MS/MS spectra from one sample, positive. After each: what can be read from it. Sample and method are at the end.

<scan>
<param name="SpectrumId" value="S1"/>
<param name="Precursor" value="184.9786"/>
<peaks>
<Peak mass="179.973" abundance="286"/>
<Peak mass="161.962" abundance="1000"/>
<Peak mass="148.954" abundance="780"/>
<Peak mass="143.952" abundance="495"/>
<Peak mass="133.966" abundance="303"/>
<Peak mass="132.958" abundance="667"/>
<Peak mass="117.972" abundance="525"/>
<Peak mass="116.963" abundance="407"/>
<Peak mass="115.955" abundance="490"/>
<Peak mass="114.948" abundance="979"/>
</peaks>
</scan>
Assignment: Likely inorganic or metal-containing ion. Observed at 10.1 min.

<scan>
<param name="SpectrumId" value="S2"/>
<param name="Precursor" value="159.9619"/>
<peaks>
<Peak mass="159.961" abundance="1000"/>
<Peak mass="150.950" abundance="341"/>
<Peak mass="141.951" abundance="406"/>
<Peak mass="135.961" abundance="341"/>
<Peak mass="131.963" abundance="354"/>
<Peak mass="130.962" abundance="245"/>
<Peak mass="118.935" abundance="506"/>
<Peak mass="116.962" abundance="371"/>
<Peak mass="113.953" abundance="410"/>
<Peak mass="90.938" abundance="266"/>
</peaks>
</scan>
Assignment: Precursor loses H2O to 141.951. Observed at 10.1 min.

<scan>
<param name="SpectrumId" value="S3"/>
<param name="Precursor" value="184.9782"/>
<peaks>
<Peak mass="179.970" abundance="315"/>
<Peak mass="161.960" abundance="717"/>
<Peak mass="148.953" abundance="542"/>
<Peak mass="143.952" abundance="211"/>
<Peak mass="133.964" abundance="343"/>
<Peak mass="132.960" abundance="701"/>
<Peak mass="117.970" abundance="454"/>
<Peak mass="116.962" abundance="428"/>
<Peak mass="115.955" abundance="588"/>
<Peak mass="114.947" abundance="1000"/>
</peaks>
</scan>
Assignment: Likely inorganic or metal-containing ion. Observed at 10.0 min.

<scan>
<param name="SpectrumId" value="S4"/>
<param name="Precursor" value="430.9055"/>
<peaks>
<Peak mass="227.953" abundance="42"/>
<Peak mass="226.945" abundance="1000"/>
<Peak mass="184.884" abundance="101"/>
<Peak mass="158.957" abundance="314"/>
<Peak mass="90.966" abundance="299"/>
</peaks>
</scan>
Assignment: Likely inorganic or metal-containing ion. A better scan would help confirm this. Observed at 10.0 min.

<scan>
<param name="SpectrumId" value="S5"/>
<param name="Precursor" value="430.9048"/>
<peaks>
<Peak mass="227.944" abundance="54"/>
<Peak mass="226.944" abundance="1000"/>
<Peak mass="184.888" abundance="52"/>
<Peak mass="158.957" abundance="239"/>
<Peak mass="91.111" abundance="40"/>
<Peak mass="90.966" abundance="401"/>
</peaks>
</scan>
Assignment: Likely inorganic or metal-containing ion. A better scan would help confirm this. Observed at 10.0 min.

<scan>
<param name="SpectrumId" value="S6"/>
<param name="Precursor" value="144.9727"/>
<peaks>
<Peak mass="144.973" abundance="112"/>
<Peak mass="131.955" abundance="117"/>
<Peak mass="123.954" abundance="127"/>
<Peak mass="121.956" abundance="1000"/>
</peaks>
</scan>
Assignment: Likely inorganic or metal-containing ion. Observed at 9.8 min.

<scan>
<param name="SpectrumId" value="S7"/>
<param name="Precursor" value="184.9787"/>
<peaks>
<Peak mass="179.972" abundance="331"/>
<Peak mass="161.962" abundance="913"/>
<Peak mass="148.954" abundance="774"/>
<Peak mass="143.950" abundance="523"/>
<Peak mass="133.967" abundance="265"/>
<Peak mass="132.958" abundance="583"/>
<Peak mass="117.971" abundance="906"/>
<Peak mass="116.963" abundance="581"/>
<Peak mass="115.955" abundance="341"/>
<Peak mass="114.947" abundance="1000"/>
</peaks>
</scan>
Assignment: Likely inorganic or metal-containing ion. Observed at 10.1 min.

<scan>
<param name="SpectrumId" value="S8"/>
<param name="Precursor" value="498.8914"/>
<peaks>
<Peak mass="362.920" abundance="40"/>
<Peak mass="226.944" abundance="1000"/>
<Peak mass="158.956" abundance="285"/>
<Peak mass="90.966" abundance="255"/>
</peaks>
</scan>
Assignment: Likely inorganic or metal-containing ion. A better scan would help confirm this. Observed at 10.0 min.

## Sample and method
Study organism: Homo sapiens
Mass spectrometer: maXis
Study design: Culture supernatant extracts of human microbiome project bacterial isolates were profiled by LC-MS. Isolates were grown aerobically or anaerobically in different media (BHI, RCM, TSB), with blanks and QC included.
Run details: medium: tryptic soy broth; strain: Escherichia coli MS 110-3; material: culture supernatant; extract: SPE, 100% methanol elution; method: C18 reverse phase, positive ESI, maXis Impact HD; setting: aerobic
Study: HMP cultures full set
